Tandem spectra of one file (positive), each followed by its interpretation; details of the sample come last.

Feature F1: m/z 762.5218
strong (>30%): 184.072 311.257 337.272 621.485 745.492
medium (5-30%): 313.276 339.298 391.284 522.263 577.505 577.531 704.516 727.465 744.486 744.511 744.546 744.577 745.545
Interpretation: Best ion formula, uncertain: C40H77NO10P+. This scan alone may not settle the call. Estimated probability 0.74. Elutes at 280 s.
Annotated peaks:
  184.072 C9H12O4+•
  311.257 C19H35O3+
  337.272 C21H37O3+
  391.284 C24H39O4+
  577.531 C34H74O4P+
  621.485 C34H70O7P+

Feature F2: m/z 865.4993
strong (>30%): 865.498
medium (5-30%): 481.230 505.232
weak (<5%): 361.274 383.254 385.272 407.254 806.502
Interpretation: Best ion formula, uncertain: C48H75NaO10P+. Elutes at 281 s.
Annotated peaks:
  361.274 C23H37O3+
  481.230 C23H39NaO7P+
  865.498 precursor

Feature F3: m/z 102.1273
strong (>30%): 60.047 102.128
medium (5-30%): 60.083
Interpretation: Best ion formula, uncertain: C6H16N+. Elutes at 282 s.

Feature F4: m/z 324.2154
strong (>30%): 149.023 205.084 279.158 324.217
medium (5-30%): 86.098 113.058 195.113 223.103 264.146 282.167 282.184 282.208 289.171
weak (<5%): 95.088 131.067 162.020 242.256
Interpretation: Best ion formula, uncertain: C18H30NO4+. This scan alone may not settle the call. Estimated probability 0.89. Elutes at 282 s.
Annotated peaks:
  149.023 C8H5O3+
  279.158 C16H23O4+ loss of C2H7N
  324.217 precursor

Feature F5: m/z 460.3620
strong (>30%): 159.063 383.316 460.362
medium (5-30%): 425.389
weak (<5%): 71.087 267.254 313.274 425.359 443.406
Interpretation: Best ion formula, uncertain: C25H50NO6+. Elutes at 282 s.
Annotated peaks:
  313.274 C19H37O3+
  383.316 C23H43O4+ loss of C2H7NO2
  460.362 precursor

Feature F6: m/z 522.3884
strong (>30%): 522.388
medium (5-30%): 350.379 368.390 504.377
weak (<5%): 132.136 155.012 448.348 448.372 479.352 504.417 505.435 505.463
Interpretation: Tentatively the lipid LPE O-22:1 (C27H56NO6P, [M+H]+). This scan alone may not settle the call. Estimated probability 0.56. Elutes at 283 s.
Annotated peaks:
  350.379 C24H48N+
  368.390 C24H50NO+
  522.388 precursor

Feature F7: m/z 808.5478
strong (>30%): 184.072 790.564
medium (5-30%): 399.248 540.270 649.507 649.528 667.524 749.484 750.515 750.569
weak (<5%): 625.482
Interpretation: Best ion formula, uncertain: C45H79NO9P+. Elutes at 283 s.

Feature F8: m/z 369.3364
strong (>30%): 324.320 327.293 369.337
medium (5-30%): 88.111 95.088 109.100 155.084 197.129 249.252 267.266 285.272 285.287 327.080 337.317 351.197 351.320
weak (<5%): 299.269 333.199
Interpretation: By mass alone: 155.084 C12H11+, 109.100 C8H13+. Elutes at 285 s.

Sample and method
Organism: Mus musculus
Sample metadata: method: QTOF positive mode; genotype: RAGE knockout; material: macrophages
Title: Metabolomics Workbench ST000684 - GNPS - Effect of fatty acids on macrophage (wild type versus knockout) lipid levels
